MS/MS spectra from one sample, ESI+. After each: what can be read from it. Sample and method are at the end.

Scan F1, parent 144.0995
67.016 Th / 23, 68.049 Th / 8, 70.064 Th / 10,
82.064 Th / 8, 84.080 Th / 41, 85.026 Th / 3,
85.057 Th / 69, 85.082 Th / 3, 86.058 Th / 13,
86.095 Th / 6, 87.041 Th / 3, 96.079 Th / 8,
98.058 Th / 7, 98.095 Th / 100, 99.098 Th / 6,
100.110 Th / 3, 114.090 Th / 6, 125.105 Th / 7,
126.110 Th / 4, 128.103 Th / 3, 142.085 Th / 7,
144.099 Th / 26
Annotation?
Neutral losses: CH2O2 to 98.095. By mass alone: 70.064 C4H8N+, 68.049 C4H6N+. No formula scored well. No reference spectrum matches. Elutes at 0.3 min.

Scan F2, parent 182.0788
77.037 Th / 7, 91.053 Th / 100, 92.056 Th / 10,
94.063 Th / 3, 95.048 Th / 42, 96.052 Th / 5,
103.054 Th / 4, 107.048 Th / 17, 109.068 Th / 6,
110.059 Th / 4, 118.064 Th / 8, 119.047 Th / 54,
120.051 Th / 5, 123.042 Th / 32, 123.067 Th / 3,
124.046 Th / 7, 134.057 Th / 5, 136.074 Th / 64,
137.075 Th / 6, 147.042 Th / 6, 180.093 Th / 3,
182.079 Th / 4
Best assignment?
C7H13NNaO3+; most likely C7H13NO3 as [M+Na]+. No structure assigned. Another ion of the same compound would help confirm this. Estimated probability 0.77. Elutes at 0.3 min.
Assigned peaks: m/z 91.053 C7H7+ | m/z 95.048 C4H8NaO+ | m/z 107.048 C7H7O+ | m/z 119.047 C6H8NaO+ | m/z 123.042 C5H8NaO2+ | m/z 134.057 C6H9NNaO+ | m/z 136.074 C6H11NNaO+ | m/z 182.079 precursor

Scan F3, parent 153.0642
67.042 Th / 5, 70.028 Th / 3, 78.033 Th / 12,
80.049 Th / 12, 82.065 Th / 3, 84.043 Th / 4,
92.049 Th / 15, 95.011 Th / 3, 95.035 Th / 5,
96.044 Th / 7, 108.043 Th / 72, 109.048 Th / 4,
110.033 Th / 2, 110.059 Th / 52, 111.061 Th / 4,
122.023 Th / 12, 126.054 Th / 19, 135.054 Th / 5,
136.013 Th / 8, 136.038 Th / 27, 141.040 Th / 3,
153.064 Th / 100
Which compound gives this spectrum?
Neutral losses: NH3 to 136.038, HCN to 126.054, HNCO to 110.059, CH3NO to 108.043. By mass alone: 95.035 C3H3N4+, 78.033 C5H4N+. No formula scored well. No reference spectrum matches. Elutes at 0.4 min.

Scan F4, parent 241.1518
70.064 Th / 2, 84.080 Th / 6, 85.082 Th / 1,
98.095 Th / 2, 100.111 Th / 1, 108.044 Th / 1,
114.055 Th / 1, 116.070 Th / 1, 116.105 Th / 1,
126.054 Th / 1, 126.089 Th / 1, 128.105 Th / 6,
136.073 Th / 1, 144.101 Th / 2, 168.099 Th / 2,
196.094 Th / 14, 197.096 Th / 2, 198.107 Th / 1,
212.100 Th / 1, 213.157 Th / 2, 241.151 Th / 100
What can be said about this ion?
Neutral losses: CO to 213.157, C2H7N to 196.094. No formula scored well. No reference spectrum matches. Elutes at 0.4 min.

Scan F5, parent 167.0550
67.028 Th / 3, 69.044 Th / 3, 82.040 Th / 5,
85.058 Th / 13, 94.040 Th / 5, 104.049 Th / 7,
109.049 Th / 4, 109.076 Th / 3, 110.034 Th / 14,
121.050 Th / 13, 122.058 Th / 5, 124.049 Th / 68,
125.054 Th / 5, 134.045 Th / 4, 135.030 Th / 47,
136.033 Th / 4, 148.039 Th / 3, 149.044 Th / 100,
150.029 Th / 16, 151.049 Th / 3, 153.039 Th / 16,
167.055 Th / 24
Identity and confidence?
Neutral losses: NH3 to 150.029, H2O to 149.044, CH4O to 135.030, HNCO to 124.049. By mass alone: 121.050 C4H9O4+, 94.040 C4H4N3+. No formula scored well. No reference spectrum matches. Elutes at 0.4 min.

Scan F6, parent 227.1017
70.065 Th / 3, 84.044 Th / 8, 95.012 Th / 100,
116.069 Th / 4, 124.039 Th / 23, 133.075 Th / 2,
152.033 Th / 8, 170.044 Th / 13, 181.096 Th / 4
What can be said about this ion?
C10H15N2O4+; most likely C10H14N2O4 as [M+H]+. No structure assigned. Estimated probability 0.90. Elutes at 0.6 min.
Ranked candidates for C10H14N2O4 [M+H]+: N-[2-(3-hydroxypropylamino)-2-oxoethyl]furan-2-carboxamide, O=C(CNC(=O)c1ccco1)NCCCO 18% | not listed 82%
Assigned peaks: m/z 84.044 C4H6NO+ | m/z 95.012 C5H3O2+ | m/z 124.039 C6H6NO2+ | m/z 170.044 C7H8NO4+

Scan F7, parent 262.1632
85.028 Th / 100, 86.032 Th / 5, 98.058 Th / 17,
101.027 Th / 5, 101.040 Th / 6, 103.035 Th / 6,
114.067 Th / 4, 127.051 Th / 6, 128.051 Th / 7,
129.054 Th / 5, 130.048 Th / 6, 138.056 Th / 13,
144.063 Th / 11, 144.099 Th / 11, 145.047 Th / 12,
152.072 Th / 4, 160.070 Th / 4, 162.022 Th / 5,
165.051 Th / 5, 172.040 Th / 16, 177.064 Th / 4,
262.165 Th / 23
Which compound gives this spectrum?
By mass alone: 129.054 C6H9O3+, 85.028 C4H5O2+. No formula scored well. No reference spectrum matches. Elutes at 0.5 min.

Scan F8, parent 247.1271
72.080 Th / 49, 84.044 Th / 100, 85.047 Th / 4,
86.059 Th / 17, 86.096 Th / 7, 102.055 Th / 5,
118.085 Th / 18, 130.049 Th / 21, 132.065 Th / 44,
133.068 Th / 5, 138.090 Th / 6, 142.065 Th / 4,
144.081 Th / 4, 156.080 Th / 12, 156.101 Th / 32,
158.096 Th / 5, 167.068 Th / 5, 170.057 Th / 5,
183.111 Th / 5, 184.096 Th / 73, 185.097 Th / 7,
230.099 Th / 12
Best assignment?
Neutral losses: C5H7NO3 to 118.085. By mass alone: 156.080 C11H10N+, 130.049 C5H8NO3+, 102.055 C4H8NO2+, 86.096 C5H12N+, 86.059 C4H8NO+, 84.044 C4H6NO+, 72.080 C4H10N+. No formula scored well. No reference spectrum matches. Elutes at 0.5 min.

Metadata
Species: Homo sapiens
Acquired on: maXis
This injection: clinical group: pregnant; material: urine; treatment: before probiotic supplement; method: C18 RP-UHPLC, positive, Bruker maXis Impact
Title: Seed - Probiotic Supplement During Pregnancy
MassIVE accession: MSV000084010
